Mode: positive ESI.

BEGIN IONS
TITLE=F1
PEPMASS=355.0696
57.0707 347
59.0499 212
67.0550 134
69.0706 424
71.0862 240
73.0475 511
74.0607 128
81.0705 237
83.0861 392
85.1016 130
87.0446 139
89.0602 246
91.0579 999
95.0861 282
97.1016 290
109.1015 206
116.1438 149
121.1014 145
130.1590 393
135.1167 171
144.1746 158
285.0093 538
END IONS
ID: By mass alone: 144.1746 C9H22N+, 130.1590 C8H20N+, 121.1014 C9H13+, 116.1438 C7H18N+, 109.1015 C8H13+, 97.1016 C7H13+, 95.0861 C7H11+, 89.0602 C4H9O2+, 87.0446 C4H7O2+, 85.1016 C6H13+, 83.0861 C6H11+, 81.0705 C6H9+, 74.0607 C3H8NO+, 71.0862 C5H11+, 69.0706 C5H9+, 67.0550 C5H7+, 59.0499 C3H7O+, 57.0707 C4H9+. Possible markers: 89.0602 (polyethylene glycol unit). No formula scored well. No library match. Observed at 4078 s.

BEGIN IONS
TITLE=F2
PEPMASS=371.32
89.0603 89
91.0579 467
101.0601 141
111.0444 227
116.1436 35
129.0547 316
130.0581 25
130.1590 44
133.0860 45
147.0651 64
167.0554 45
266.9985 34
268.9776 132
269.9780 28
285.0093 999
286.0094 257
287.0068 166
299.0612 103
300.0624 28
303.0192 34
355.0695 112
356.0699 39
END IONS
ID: Likely siloxane background ion. Confidence 0.95. Observed at 4079 s.

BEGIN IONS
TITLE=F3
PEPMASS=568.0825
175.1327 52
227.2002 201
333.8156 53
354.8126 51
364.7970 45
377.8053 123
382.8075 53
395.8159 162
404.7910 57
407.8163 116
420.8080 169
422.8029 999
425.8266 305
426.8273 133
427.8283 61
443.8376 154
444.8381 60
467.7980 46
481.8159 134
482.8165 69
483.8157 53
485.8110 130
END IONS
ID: Likely inorganic or metal-containing ion. Confidence 0.80. Observed at 4079 s.

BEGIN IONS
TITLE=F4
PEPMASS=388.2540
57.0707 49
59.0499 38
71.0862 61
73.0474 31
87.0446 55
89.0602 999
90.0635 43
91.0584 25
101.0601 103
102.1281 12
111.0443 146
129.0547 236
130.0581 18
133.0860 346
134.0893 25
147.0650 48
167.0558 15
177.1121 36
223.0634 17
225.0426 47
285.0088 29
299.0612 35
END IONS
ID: By mass alone: 111.0443 C6H7O2+, 101.0601 C5H9O2+, 89.0602 C4H9O2+, 87.0446 C4H7O2+, 71.0862 C5H11+. Possible markers: 89.0602 (polyethylene glycol unit). No formula scored well. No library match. Observed at 4082 s.

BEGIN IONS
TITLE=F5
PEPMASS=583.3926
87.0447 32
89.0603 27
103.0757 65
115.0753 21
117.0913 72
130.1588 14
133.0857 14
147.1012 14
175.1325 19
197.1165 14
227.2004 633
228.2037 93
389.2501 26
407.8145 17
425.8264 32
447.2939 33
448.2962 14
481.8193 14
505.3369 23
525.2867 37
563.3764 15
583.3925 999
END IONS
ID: By mass alone: 117.0913 C6H13O2+, 103.0757 C5H11O2+, 87.0447 C4H7O2+. No formula scored well. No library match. Observed at 4087 s.

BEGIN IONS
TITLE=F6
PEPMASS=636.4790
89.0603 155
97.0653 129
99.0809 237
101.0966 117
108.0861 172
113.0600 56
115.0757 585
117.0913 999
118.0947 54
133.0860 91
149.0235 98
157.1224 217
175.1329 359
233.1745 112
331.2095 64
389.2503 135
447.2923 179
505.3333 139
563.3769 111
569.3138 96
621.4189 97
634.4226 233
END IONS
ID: By mass alone: 117.0913 C6H13O2+, 115.0757 C6H11O2+, 113.0600 C6H9O2+, 101.0966 C6H13O+, 99.0809 C6H11O+, 97.0653 C6H9O+, 89.0603 C4H9O2+. Possible markers: 89.0603 (polyethylene glycol unit). No formula scored well. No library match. Observed at 4091 s.

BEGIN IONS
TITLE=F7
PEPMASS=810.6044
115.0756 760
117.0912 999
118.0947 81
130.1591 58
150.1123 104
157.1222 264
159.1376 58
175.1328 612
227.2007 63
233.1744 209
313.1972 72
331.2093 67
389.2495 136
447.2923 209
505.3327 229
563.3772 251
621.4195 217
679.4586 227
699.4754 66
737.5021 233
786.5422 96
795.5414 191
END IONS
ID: By mass alone: 130.1591 C8H20N+, 115.0756 C6H11O2+. No formula scored well. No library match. Observed at 4092 s.

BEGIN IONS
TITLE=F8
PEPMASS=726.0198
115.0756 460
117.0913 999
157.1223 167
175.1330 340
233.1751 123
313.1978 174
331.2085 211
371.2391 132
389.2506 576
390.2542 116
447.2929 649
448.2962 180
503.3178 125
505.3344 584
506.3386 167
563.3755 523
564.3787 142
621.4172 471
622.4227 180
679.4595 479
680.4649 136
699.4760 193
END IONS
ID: By mass alone: 117.0913 C6H13O2+, 115.0756 C6H11O2+. No formula scored well. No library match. Observed at 4092 s.

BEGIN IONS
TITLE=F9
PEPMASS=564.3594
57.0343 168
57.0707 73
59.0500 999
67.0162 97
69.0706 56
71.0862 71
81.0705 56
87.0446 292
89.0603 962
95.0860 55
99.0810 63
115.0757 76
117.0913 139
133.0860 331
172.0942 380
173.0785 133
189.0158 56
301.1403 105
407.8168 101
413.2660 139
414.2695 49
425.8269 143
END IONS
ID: By mass alone: 117.0913 C6H13O2+, 115.0757 C6H11O2+, 99.0810 C6H11O+, 95.0860 C7H11+, 89.0603 C4H9O2+, 87.0446 C4H7O2+, 81.0705 C6H9+, 71.0862 C5H11+, 69.0706 C5H9+, 59.0500 C3H7O+, 57.0707 C4H9+, 57.0343 C3H5O+. Possible markers: 89.0603 (polyethylene glycol unit). No formula scored well. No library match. Observed at 4099 s.

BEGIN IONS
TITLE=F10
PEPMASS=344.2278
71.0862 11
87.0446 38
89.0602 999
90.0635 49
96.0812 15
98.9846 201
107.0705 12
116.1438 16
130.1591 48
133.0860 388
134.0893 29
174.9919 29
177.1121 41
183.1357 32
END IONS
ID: By mass alone: 89.0602 C4H9O2+. Possible markers: 89.0602 (polyethylene glycol unit). No formula scored well. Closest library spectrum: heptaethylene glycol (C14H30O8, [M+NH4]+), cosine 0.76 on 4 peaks; too weak to name it. Observed at 4101 s.

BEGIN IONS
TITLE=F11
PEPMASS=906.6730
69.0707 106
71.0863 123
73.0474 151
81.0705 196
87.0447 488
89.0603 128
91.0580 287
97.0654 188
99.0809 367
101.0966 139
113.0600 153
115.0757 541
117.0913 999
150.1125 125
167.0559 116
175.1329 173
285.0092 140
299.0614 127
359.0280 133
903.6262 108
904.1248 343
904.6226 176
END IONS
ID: By mass alone: 150.1125 C6H16NO3+, 117.0913 C6H13O2+, 115.0757 C6H11O2+, 113.0600 C6H9O2+, 101.0966 C6H13O+, 99.0809 C6H11O+, 97.0654 C6H9O+, 89.0603 C4H9O2+, 87.0447 C4H7O2+, 81.0705 C6H9+, 71.0863 C5H11+, 69.0707 C5H9+. No formula scored well. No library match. Observed at 4102 s.

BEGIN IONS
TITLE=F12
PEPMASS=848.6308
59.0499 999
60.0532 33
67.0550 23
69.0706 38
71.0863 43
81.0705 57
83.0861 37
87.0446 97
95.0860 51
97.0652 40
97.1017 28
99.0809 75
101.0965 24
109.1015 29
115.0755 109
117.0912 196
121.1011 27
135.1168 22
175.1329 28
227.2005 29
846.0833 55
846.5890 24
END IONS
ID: By mass alone: 117.0912 C6H13O2+, 99.0809 C6H11O+, 95.0860 C7H11+, 87.0446 C4H7O2+, 81.0705 C6H9+, 59.0499 C3H7O+. No formula scored well. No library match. Observed at 4102 s.

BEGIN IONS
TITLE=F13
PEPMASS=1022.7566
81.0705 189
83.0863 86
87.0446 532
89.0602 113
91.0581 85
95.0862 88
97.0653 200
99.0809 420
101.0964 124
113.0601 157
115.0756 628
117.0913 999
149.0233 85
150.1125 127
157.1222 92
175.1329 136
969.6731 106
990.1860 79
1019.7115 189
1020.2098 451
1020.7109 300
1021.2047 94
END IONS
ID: By mass alone: 150.1125 C6H16NO3+, 117.0913 C6H13O2+, 115.0756 C6H11O2+, 113.0601 C6H9O2+, 101.0964 C6H13O+, 99.0809 C6H11O+, 97.0653 C6H9O+, 95.0862 C7H11+, 89.0602 C4H9O2+, 87.0446 C4H7O2+, 83.0863 C6H11+, 81.0705 C6H9+. No formula scored well. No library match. Observed at 4107 s.

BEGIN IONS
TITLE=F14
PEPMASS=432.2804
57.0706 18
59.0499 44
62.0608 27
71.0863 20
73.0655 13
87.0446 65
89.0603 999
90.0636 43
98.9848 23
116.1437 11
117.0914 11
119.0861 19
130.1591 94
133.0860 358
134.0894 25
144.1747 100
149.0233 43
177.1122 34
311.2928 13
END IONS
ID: By mass alone: 144.1747 C9H22N+, 130.1591 C8H20N+, 89.0603 C4H9O2+, 87.0446 C4H7O2+. Possible markers: 89.0603 (polyethylene glycol unit). No formula scored well. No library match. Observed at 4110 s.

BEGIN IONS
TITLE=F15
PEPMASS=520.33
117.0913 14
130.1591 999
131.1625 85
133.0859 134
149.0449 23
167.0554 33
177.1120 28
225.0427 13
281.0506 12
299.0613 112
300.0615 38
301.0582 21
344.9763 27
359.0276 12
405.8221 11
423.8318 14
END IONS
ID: Likely siloxane background ion. This scan alone may not settle the call. Confidence 0.93. Observed at 4110 s.

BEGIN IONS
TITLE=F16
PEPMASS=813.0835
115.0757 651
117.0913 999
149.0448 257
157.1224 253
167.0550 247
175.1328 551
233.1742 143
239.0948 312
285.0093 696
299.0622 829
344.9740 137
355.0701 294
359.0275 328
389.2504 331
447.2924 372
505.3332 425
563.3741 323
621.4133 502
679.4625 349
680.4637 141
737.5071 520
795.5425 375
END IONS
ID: By mass alone: 117.0913 C6H13O2+, 115.0757 C6H11O2+. No formula scored well. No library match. Observed at 4114 s.

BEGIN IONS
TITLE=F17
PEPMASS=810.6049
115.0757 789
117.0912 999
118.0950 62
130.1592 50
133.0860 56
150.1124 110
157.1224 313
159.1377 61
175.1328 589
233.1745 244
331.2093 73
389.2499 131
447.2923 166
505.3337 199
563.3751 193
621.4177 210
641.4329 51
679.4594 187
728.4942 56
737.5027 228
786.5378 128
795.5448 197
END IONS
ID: By mass alone: 130.1592 C8H20N+, 117.0912 C6H13O2+, 115.0757 C6H11O2+. No formula scored well. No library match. Observed at 4114 s.

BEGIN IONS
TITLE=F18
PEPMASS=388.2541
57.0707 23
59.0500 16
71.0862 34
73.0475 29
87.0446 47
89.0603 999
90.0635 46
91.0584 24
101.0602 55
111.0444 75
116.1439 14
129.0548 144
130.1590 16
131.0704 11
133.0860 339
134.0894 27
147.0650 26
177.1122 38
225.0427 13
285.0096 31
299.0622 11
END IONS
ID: By mass alone: 111.0444 C6H7O2+, 101.0602 C5H9O2+, 89.0603 C4H9O2+. Possible markers: 89.0603 (polyethylene glycol unit). No formula scored well. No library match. Observed at 4115 s.

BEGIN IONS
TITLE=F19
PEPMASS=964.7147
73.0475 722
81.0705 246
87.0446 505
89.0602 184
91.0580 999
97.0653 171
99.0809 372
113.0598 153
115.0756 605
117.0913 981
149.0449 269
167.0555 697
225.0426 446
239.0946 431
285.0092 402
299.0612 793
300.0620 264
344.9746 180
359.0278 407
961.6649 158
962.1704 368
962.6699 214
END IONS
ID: Likely siloxane background ion. This scan alone may not settle the call. Confidence 0.84. Observed at 4116 s.

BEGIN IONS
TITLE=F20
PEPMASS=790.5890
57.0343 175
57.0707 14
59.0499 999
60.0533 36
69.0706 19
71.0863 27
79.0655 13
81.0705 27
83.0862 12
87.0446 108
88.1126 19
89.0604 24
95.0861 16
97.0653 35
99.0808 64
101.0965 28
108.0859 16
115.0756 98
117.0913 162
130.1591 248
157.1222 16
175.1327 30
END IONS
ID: By mass alone: 130.1591 C8H20N+, 117.0913 C6H13O2+, 115.0756 C6H11O2+, 99.0808 C6H11O+, 87.0446 C4H7O2+, 59.0499 C3H7O+, 57.0343 C3H5O+. No formula scored well. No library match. Observed at 4116 s.

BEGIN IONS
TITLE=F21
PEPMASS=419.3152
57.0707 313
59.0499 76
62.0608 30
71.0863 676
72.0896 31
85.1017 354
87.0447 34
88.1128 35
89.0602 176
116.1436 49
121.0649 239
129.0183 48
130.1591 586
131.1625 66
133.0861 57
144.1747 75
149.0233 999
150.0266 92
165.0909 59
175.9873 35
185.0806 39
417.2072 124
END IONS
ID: By mass alone: 144.1747 C9H22N+, 130.1591 C8H20N+, 89.0602 C4H9O2+, 85.1017 C6H13+, 71.0863 C5H11+, 59.0499 C3H7O+, 57.0707 C4H9+. Possible markers: 89.0602 (polyethylene glycol unit). No formula scored well. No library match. Observed at 4117 s.

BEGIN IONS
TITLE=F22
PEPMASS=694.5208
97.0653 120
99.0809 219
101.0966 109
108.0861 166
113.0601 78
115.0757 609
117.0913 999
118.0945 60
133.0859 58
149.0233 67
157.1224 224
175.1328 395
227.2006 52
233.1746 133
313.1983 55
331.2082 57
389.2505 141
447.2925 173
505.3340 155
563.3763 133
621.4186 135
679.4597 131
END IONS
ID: By mass alone: 117.0913 C6H13O2+, 115.0757 C6H11O2+, 113.0601 C6H9O2+, 101.0966 C6H13O+, 99.0809 C6H11O+, 97.0653 C6H9O+. No formula scored well. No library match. Observed at 4127 s.

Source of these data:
Source: Theonella swinhoei
Instrument: Q Exactive
Study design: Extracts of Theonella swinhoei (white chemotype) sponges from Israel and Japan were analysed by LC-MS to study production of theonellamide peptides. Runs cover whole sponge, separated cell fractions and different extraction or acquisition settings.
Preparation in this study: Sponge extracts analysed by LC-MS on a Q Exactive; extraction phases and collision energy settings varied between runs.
Dataset: Theonella swinhoei (white chemotype)
